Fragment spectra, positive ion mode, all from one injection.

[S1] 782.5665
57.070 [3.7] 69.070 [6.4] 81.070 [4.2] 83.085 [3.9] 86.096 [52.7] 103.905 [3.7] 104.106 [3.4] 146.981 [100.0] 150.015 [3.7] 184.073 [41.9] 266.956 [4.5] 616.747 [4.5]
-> Ion C42H82NNaO8P+, likely [M+Na]+ of C42H82NO8P; structure open. Class: Glycerophospholipids. (p = 0.72). Observed at 7.9 min.
Peak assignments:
- 146.981 C2H5NaO4P+
- 86.096 C5H12N+
- 81.070 C6H9+
- 69.070 C5H9+

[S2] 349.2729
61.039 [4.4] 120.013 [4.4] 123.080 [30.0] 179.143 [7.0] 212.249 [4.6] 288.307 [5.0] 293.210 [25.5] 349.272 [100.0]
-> Ion C22H37O3+, likely [M+H]+ of C22H36O3; structure open. (p = 0.76). Observed at 8.0 min.
Peak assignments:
- 349.272 precursor
- 293.210 C18H29O3+ (loss of C4H8)
- 179.143 C12H19O+ (loss of C10H18O2)
- 123.080 C8H11O+
Ranked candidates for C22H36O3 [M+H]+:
- 0.30 CCCC=Cc1oc(CCCCCCCCCCC(=O)O)c(C)c1C
- 0.70 not listed

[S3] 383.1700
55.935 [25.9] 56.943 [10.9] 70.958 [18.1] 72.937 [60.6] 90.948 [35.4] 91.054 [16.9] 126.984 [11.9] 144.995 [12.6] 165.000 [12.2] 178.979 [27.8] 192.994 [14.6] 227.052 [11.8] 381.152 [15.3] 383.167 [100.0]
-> Probably not a sample metabolite as such: iron adduct ion, FeC13H33N3O6+. (p = 0.82). Observed at 7.7 min.

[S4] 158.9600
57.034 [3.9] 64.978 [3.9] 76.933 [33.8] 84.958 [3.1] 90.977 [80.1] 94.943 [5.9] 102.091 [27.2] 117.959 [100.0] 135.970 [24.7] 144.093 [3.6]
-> Reads as inorganic or metal-containing ion. (p = 0.80). Observed at 9.0 min.

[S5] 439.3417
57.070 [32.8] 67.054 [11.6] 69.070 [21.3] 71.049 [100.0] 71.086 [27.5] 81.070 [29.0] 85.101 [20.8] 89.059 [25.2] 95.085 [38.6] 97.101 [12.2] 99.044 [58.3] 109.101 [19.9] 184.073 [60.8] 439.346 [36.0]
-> By mass alone: 109.101 C8H13+, 99.044 C5H7O2+, 97.101 C7H13+, 95.085 C7H11+, 89.059 C4H9O2+, 85.101 C6H13+, 81.070 C6H9+, 71.086 C5H11+, 71.049 C4H7O+, 69.070 C5H9+, 67.054 C5H7+, 57.070 C4H9+. Observed at 7.5 min.

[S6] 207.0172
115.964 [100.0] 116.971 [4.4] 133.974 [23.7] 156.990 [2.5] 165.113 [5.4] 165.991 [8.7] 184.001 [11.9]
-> Reads as inorganic or metal-containing ion. A better scan would help confirm this. (p = 0.78). Observed at 8.6 min.

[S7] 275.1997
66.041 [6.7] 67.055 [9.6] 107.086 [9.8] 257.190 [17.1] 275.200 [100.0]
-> Ion C18H27O2+, likely [M+H]+ of C18H26O2; structure open. (p = 0.77). Observed at 7.4 min.
Peak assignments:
- 275.200 precursor
- 257.190 C18H25O+ (loss of H2O)
- 107.086 C8H11+ (loss of C10H16O2)
- 67.055 C5H7+
Ranked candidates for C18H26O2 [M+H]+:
- 0.53 Nandrolone, CC12CCC3C4CCC(=O)C=C4CCC3C1CCC2O
- 0.05 C(CCC1CC2CC1C1OC21)CC1CC2CC1C1OC21
- 0.42 not listed

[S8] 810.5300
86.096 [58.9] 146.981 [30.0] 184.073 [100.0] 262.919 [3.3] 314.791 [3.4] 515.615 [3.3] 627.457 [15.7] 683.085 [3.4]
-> Ion C44H77NO10P+, likely [M+H]+ of C44H76NO10P; structure open. (p = 0.89). Observed at 7.8 min.
Peak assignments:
- 627.457 C32H68O9P+ (loss of C12H9NO)
- 184.073 C5H15NO4P+
- 86.096 C5H12N+
Ranked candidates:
- 0.04 CCCCCCCCCCCCCCCC(=O)OCC(COP(=O)([O-])OCC[N+](C)(C)C)OC(=O)CCCC=CCC1C=CC(=O)C1=CC1OC1CCCCC as [M+H]+
- 0.03 CCCCCC=CC=CC(=O)CCCCCCCC(=O)OC(COC(=O)CCCCCCCCc1oc(CCC)c(C)c1C)COP(=O)(O)OCC[N+](C)(C)C as [M+H]+
- 0.03 CCC=CCC(O)C=CC=CCCCCCCCC(=O)OC(COC(=O)CCCCCCCCc1oc(CCC)c(C)c1C)COP(=O)(O)OCC[N+](C)(C)C as [M+H]+
- 0.03 CCC=CCC(O)C=CC=CCCCCCCCC(=O)OCC(COP(=O)(O)OCC[N+](C)(C)C)OC(=O)CCCCCCCCc1oc(CCC)c(C)c1C as [M+H]+
- 0.87 not listed

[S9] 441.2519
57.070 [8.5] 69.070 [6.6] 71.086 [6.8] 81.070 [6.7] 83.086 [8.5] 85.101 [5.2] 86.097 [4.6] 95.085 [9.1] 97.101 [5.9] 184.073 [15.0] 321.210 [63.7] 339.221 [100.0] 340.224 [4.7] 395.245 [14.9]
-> By mass alone: 97.101 C7H13+, 95.085 C7H11+, 85.101 C6H13+, 83.086 C6H11+, 81.070 C6H9+, 71.086 C5H11+, 69.070 C5H9+, 57.070 C4H9+. Candidate ion formulas, none certain: C21H37N4O4S+, score 0.19. Observed at 7.9 min.

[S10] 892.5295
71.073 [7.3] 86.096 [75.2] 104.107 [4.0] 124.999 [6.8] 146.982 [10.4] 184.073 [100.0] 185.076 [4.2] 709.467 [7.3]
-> Ion formula probably C46H80NNaO12P+. This ion alone may not settle the call. (p = 0.68). Observed at 7.2 min.
Peak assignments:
- 709.467 C43H65O8+ (loss of C3H15NNaO4P)
- 146.982 C2H5NaO4P+
- 86.096 C5H12N+

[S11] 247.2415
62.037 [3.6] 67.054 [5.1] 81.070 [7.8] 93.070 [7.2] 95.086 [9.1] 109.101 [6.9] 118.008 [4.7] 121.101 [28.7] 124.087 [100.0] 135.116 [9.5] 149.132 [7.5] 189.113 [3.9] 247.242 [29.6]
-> Composition C18H31+; not identified further. Much of the strong signal is not assigned to this ion. Observed at 7.8 min.

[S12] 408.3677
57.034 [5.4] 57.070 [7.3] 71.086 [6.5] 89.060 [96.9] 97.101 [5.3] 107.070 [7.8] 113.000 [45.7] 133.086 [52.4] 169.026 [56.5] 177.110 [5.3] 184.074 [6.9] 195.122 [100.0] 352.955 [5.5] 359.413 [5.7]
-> Ion formula probably C22H50NO5+. Class: Organooxygen compounds. (p = 0.66). Observed at 7.8 min.
Peak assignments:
- 195.122 C8H19O5+
- 107.070 C4H11O3+
- 97.101 C7H13+
- 71.086 C5H11+
- 57.070 C4H9+
- 57.034 C3H5O+
Ranked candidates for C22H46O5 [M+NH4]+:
- 0.28 2-[2-[2-(2-tetradecoxyethoxy)ethoxy]ethoxy]ethanol, CCCCCCCCCCCCCCOCCOCCOCCOCCO
- 0.03 CCCCCCCCCCCCC(C)OCCOCCOCCOCCO (in silico)
- 0.69 not listed

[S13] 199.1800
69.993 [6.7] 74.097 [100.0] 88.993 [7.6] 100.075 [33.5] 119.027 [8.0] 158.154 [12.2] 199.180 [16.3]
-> Ion C11H23N2O+, likely [M+H]+ of C11H22N2O; structure open. (p = 0.83). Observed at 9.8 min.
Peak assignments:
- 199.180 precursor
- 158.154 C9H20NO+ (loss of C2H3N)
- 100.075 C5H10NO+ (loss of C6H13N)
- 74.097 C4H12N+ (loss of C7H11NO)
Ranked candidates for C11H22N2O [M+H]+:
- 0.36 3-cyclohexyl-1,1-diethylurea, CCN(CC)C(=O)NC1CCCCC1
- 0.64 not listed

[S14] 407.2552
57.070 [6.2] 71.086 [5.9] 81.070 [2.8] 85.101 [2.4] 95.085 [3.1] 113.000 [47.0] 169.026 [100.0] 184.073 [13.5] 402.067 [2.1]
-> Ion C20H40O6P+, likely [M+H]+ of C20H39O6P; structure open. Class: Glycerophospholipids. (p = 0.81). Observed at 7.2 min.
Peak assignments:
- 169.026 C4H10O5P+
- 113.000 CH6O4P+
- 71.086 C5H11+
- 57.070 C4H9+
Ranked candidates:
- 0.16 CCCCCCCCCCCCCCCC(=O)OCC1COP(=O)(OC)O1 as [M+H]+ (in silico)
- 0.09 CCCCCCCCCCCCCCCC(=O)OCC(O)COP(=O)(O)OC as [M+H-H2O]+
- 0.75 not listed

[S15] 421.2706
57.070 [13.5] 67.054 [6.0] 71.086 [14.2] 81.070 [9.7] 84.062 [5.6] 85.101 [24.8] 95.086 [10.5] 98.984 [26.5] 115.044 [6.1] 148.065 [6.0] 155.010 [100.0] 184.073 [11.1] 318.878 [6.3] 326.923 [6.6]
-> Ion formula probably C21H42O6P+. (p = 0.74). Observed at 8.1 min.
Peak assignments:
- 155.010 C3H8O5P+
- 98.984 H4O4P+
- 95.086 C7H11+
- 85.101 C6H13+
- 81.070 C6H9+
- 71.086 C5H11+
- 67.054 C5H7+
- 57.070 C4H9+
Ranked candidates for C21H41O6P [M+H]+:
- 0.41 CPA(18:0/0:0), CCCCCCCCCCCCCCCCCC(=O)OCC1COP(=O)(O)O1
- 0.59 not listed

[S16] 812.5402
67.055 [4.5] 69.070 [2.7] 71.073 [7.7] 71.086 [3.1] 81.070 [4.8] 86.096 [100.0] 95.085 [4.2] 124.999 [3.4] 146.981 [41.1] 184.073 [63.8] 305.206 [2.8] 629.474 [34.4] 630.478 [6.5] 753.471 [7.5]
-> A weak lead: PC 34:2;O2, C42H80NO10P, [M+Na]+. (p = 0.57). Observed at 8.3 min.
Peak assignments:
- 146.981 C2H5NaO4P+
- 95.085 C7H11+
- 86.096 C5H12N+
- 81.070 C6H9+
- 67.055 C5H7+

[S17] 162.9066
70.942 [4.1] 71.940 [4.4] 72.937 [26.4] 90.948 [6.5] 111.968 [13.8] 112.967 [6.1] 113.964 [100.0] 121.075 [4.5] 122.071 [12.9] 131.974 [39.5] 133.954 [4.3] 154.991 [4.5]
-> Reads as inorganic or metal-containing ion. (p = 0.80). Observed at 9.1 min.

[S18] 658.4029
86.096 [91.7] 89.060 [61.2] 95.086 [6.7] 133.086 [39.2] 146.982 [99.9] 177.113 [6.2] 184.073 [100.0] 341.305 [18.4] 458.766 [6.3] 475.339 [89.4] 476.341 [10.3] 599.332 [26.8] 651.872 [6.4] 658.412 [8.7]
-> By mass alone: 133.086 C6H13O3+, 95.086 C7H11+, 89.060 C4H9O2+, 86.096 C5H12N+. Candidate ion formulas, none certain: C32H62NNaO9P+, score 0.08. Observed at 7.3 min.

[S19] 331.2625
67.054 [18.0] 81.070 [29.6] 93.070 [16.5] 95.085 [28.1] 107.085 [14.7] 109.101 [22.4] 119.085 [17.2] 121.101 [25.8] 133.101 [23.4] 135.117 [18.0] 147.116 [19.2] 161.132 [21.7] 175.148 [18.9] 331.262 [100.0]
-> A weak lead: FA 22:4;O, C22H36O3, [M+H-H2O]+. (p = 0.84). Observed at 7.9 min.
Peak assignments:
- 331.262 precursor
- 175.148 C13H19+ (loss of C9H16O2)
- 161.132 C12H17+ (loss of C10H18O2)
- 147.116 C11H15+ (loss of C11H20O2)
- 135.117 C10H15+ (loss of C12H20O2)
- 133.101 C10H13+ (loss of C12H22O2)
- 121.101 C9H13+
- 119.085 C9H11+
- 109.101 C8H13+
- 107.085 C8H11+
- 95.085 C7H11+
- 93.070 C7H9+
- 81.070 C6H9+
- 67.054 C5H7+

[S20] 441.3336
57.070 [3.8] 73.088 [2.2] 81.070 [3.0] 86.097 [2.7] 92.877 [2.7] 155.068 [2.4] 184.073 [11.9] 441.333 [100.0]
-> By mass alone: 86.097 C5H12N+, 81.070 C6H9+, 57.070 C4H9+. Observed at 8.1 min.

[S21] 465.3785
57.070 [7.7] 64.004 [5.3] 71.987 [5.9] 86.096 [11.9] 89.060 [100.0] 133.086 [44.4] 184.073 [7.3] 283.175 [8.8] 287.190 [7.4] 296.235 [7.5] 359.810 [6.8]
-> By mass alone: 133.086 C6H13O3+, 89.060 C4H9O2+, 86.096 C5H12N+, 57.070 C4H9+. Observed at 7.4 min.

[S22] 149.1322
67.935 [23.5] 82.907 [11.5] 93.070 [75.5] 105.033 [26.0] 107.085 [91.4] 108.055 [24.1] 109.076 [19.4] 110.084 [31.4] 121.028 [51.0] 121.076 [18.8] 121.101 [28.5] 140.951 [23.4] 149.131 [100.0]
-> Composition C11H17+; not identified further. A better scan would help confirm this. Observed at 8.4 min.

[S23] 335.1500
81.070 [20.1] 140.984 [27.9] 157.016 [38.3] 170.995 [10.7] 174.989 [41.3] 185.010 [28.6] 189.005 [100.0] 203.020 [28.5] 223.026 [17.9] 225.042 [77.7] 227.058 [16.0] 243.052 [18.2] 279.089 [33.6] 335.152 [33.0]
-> Probably not a sample metabolite as such: nickel adduct ion, NiC16H27N3O+. A better scan would help confirm this. (p = 0.77). Observed at 7.5 min.

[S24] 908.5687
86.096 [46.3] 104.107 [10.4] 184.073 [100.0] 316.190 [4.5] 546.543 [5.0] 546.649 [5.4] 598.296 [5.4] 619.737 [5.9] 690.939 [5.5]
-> By mass alone: 104.107 C5H14NO+, 86.096 C5H12N+. Observed at 7.6 min.

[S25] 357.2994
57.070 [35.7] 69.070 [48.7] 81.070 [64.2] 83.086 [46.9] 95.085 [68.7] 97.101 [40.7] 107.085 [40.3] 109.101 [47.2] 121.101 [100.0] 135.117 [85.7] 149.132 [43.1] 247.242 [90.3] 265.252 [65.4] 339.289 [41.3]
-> A weak lead: MG 18:1, C21H40O4, [M+H]+. (p = 0.51). Observed at 7.9 min.
Peak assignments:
- 339.289 C21H39O3+ (loss of H2O)
- 265.252 C18H33O+ (loss of C3H8O3)
- 247.242 C18H31+ (loss of C3H10O4)
- 149.132 C11H17+
- 135.117 C10H15+
- 121.101 C9H13+
- 109.101 C8H13+
- 107.085 C8H11+
- 97.101 C7H13+
- 95.085 C7H11+
- 83.086 C6H11+
- 81.070 C6H9+
- 69.070 C5H9+
- 57.070 C4H9+

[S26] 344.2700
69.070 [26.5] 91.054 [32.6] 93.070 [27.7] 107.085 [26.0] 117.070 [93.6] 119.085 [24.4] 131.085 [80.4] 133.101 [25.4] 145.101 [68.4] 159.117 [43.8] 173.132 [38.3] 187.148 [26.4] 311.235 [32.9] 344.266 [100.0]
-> By mass alone: 173.132 C13H17+, 159.117 C12H15+, 145.101 C11H13+, 133.101 C10H13+, 131.085 C10H11+, 119.085 C9H11+, 117.070 C9H9+, 107.085 C8H11+, 93.070 C7H9+, 91.054 C7H7+, 69.070 C5H9+. Observed at 7.4 min.

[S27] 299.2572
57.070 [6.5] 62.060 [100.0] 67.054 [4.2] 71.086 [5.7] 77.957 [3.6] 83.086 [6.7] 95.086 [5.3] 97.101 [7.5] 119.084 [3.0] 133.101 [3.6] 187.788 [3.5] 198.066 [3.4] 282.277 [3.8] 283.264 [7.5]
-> Ion formula probably C18H35O3+. This ion alone may not settle the call. Much of the strong signal is not assigned to this ion. Observed at 7.2 min.

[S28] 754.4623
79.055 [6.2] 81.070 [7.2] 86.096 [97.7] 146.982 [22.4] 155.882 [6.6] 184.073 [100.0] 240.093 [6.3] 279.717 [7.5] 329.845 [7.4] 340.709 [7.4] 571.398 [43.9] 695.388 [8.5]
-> Ion formula probably C38H70NNaO10P+. (p = 0.42). Observed at 7.5 min.
Peak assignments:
- 695.388 C35H61NaO10P+ (loss of C3H9N)
- 571.398 C35H55O6+ (loss of C3H15NNaO4P)
- 146.982 C2H5NaO4P+
- 86.096 C5H12N+
- 81.070 C6H9+
- 79.055 C6H7+

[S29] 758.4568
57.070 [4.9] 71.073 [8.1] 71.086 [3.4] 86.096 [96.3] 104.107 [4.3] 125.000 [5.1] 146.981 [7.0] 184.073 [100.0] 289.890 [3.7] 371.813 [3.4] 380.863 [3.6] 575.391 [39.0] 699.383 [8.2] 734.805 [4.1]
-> By mass alone: 86.096 C5H12N+. Candidate ion formulas, none certain: C37H70NNaO11P+, score 0.21. Observed at 7.3 min.

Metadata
Species: Mus musculus
Acquired on: Q Exactive
Preparation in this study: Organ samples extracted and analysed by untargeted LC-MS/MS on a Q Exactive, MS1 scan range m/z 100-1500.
This injection: sex: female; material: heart
Dataset: ABX 3D Mouse Plates 22-28
Repository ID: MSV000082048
